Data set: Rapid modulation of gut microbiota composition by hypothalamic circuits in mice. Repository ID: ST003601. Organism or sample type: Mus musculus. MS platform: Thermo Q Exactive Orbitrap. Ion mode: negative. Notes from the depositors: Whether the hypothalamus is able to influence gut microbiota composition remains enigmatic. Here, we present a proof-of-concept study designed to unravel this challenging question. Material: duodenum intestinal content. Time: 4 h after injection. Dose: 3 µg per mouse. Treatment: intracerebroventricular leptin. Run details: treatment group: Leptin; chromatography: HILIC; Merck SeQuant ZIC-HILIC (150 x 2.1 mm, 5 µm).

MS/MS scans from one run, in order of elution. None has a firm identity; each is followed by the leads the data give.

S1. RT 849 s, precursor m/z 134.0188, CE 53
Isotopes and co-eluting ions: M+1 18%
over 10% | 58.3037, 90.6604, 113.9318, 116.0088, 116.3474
Tentative composition C5HN4O-. What was isolated is the M+1 isotope of that ion.

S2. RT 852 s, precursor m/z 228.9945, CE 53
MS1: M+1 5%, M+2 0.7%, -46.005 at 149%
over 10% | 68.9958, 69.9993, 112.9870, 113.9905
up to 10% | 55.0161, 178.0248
The ion is C4H3F6O4-. Class: Organooxygen compounds. This scan alone may not settle the call.
Peaks:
- 68.9958 CF3-

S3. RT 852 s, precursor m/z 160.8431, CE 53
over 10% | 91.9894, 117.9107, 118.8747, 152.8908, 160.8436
Reads as inorganic or metal-containing ion.

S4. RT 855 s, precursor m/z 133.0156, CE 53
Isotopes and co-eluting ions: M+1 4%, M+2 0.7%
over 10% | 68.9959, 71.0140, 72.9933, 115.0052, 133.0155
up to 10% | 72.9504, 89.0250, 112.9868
Tentative composition C5HN4O-. This scan alone may not settle the call.

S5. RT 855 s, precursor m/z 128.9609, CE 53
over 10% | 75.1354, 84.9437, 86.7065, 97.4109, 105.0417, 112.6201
Reads as inorganic or metal-containing ion. This scan alone may not settle the call. The spectrum may be mixed.

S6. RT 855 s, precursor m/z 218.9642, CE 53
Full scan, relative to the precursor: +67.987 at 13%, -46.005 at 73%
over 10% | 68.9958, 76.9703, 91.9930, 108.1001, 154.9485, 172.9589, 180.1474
Tentative composition C3H7O7S2-.
Peaks:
- 76.9703 CHO2S-
- 154.9485 C2H3O4S2- (CH2O2 + H2O lost)
- 172.9589 C2H5O5S2- (CH2O2 lost)

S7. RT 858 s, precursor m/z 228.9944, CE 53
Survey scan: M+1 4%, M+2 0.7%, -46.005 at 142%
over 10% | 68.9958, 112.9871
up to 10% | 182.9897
Tentative composition C4H3F6O4-.
Peaks:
- 68.9958 CF3-
- 182.9897 C3HF6O2- (CH2O2 lost)

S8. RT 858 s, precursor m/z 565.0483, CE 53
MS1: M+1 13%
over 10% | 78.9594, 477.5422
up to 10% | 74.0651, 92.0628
[M-H]- of C15H24N2O17P2; probably Uridine diphosphate glucose, O=c1nc(O)ccn1C1OC(COP(=O)(O)OP(=O)(O)OC2OC(CO)C(O)C(O)C2O)C(O)C1O or a near isomer.
Peaks:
- 78.9594 O3P-
Possible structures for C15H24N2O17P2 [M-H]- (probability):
- Uridine diphosphate glucose, O=c1nc(O)ccn1C1OC(COP(=O)(O)OP(=O)(O)OC2OC(CO)C(O)C(O)C2O)C(O)C1O, p=0.71
- other, p=0.29

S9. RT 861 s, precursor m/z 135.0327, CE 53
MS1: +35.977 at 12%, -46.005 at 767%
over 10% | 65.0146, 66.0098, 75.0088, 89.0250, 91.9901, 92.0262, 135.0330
Losses from the precursor: HNCO to 92.0262.

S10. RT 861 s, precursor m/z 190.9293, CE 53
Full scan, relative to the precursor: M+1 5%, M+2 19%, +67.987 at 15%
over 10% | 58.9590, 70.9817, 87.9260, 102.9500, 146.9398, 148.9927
Reads as inorganic or metal-containing ion.

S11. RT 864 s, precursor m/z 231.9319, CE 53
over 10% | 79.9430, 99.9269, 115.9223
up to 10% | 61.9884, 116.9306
Reads as inorganic or metal-containing ion.

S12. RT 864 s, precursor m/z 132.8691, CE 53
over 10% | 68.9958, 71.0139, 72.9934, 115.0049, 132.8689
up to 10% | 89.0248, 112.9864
No confident match or formula. The spectrum may be mixed.

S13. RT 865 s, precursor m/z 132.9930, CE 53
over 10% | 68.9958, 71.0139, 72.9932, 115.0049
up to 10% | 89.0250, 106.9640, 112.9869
Low-mass fragments fit 71.0139 C3H3O2-. The spectrum may be mixed.

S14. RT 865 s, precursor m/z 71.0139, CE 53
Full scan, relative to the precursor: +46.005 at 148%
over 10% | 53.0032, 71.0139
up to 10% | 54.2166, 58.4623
The ion is C3H3O2-. This scan alone may not settle the call.

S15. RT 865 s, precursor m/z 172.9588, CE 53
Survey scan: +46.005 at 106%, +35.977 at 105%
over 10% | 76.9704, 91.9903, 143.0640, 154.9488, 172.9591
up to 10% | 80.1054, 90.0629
Tentative composition C2H5O5S2-. Another ion of the same compound would help confirm this.
Peaks:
- 76.9704 CHO2S- (CH4O3S lost)
- 154.9488 C2H3O4S2- (H2O lost)
- 172.9591 C2H5O5S2- (precursor)

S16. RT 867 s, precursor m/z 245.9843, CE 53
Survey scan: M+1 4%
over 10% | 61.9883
Ranked ion formulas (unconfirmed): C4H9NO7PS- (63% of fragment height).

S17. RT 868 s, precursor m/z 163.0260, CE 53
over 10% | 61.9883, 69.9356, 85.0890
Tentative composition C6H3N4O2-. Much of the strong signal is not assigned to this ion. The spectrum may be mixed.

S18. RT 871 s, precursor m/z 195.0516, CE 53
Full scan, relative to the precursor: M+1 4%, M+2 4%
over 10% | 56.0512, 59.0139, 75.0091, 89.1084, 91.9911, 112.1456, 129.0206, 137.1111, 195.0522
[M-H]- of C6H12O7; probably Gluconic acid, O=C(O)C(O)C(O)C(O)C(O)CO or a near isomer. Class: Organooxygen compounds. This scan alone may not settle the call.
Peaks:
- 59.0139 C2H3O2-
- 75.0091 C2H3O3-
- 195.0522 C6H11O7- (precursor)
Possible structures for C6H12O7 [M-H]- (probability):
- Gluconic acid, O=C(O)C(O)C(O)C(O)C(O)CO, p=0.80
- other, p=0.20

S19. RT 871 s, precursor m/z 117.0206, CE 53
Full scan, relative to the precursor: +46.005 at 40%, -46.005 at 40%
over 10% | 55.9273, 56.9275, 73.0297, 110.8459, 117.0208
Tentative composition C5HN4-. Another ion of the same compound would help confirm this.

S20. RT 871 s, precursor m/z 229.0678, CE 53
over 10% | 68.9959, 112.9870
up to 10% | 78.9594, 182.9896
Tentative composition C6H15NO6P-. What was isolated is the M+1 isotope of that ion. The spectrum may be mixed.

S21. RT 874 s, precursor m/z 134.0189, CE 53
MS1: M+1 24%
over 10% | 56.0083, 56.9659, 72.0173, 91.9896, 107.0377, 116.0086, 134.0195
Tentative composition C5HN4O-. What was isolated is the M+1 isotope of that ion.

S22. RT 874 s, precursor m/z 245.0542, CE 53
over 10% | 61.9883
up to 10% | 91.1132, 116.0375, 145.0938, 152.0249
Ranked ion formulas (unconfirmed): C5H14N2O7P- (62% of fragment height).

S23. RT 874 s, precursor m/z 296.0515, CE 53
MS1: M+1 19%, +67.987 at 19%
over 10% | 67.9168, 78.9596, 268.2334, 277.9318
Tentative composition C7H16NNaO8P-. Another ion of the same compound would help confirm this. Much of the strong signal is not assigned to this ion.

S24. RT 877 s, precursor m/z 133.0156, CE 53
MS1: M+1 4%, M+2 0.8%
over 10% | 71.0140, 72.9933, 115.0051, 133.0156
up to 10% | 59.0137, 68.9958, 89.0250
Tentative composition C5HN4O-. This scan alone may not settle the call.

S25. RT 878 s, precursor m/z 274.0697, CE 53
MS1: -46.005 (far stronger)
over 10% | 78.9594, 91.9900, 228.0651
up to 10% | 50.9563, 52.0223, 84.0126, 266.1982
Tentative composition C7H17NO8P-. This scan alone may not settle the call.
Peaks:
- 78.9594 O3P-
- 228.0651 C6H15NO6P- (CH2O2 lost)
